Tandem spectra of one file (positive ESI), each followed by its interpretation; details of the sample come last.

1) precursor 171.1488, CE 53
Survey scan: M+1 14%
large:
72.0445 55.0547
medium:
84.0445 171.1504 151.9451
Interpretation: C9H19N2O+; most likely C9H18N2O as [M+H]+. No structure assigned. Observed at 1753 s.
Annotated peaks: 55.0547: C4H7+; 72.0445: C3H6NO+ (C6H13N lost); 84.0445: C4H6NO+ (C5H13N lost); 171.1504: precursor
Possible structures for C9H18N2O [M+H]+ (probability): 3-Cyclohexyl-1,1-dimethylurea, CN(C)C(=O)NC1CCCCC1, p=26%; 3-(3-cyclopropylpropyl)-1,1-dimethylurea, CN(C)C(=O)NCCCC1CC1, p=4%; other, p=70%

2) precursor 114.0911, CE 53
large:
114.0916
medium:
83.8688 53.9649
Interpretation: The ion is C6H12NO+. This scan alone may not settle the call. The spectrum may be mixed. Observed at 1754 s.

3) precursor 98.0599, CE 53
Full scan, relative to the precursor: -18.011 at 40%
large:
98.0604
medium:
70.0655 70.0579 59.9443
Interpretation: The ion is C5H8NO+. Observed at 1754 s.

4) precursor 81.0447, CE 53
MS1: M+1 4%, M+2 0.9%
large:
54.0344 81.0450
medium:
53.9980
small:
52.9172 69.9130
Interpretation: C4H5N2+; most likely C4H4N2 as [M+H]+. No structure assigned. Observed at 1756 s.
Annotated peaks: 54.0344: C3H4N+ (HCN lost); 81.0450: precursor
Possible structures for C4H4N2 [M+H]+ (probability): Pyrimidine, c1cncnc1, p=37%; Pyrazine, c1cnccn1, p=17%; Pyridazine, c1ccnnc1, p=5%; other, p=41%

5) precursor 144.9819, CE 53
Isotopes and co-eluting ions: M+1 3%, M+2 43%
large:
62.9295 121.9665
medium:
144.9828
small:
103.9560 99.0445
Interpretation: Likely inorganic or metal-containing ion. Observed at 1756 s.

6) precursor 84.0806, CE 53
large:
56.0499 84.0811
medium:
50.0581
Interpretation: The ion is C5H10N+. This scan alone may not settle the call. The spectrum may be mixed. Observed at 1757 s.
Annotated peaks: 56.0499: C3H6N+ (C2H4 lost); 84.0811: precursor
Possible structures for C5H11NO [M+H-H2O]+ (probability): N-Butylformamide, CCCCNC=O, p=16%; Diethylformamide, CCN(C=O)CC, p=3%; other, p=81%

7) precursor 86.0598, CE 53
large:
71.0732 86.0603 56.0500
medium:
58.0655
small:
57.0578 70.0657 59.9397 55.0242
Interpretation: C4H8NO+; most likely C4H7NO as [M+H]+. No structure assigned. The spectrum may be mixed. Observed at 1757 s.

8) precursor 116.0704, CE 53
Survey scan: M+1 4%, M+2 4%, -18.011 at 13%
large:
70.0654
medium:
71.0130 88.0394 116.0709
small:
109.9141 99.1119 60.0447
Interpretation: [M+H]+ of C5H9NO2; best candidate, uncertain: Proline, O=C(O)C1CCCN1. Observed at 1760 s.
Annotated peaks: 70.0654: C4H8N+ (CH2O2 lost); 71.0130: C3H3O2+ (C2H7N lost); 88.0394: C3H6NO2+ (C2H4 lost); 116.0709: precursor
Possible structures for C5H9NO2 [M+H]+ (probability): Proline, O=C(O)C1CCCN1, p=59%; other, p=41%

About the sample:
Source: Rattus norvegicus
MS platform: Thermo Q Exactive Orbitrap
Study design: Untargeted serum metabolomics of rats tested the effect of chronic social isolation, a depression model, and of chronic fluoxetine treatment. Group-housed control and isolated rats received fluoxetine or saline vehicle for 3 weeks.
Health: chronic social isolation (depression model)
Material: serum
Treatment: fluoxetine
Dose: 15 mg/kg/day
Time: 3 weeks treatment
Title: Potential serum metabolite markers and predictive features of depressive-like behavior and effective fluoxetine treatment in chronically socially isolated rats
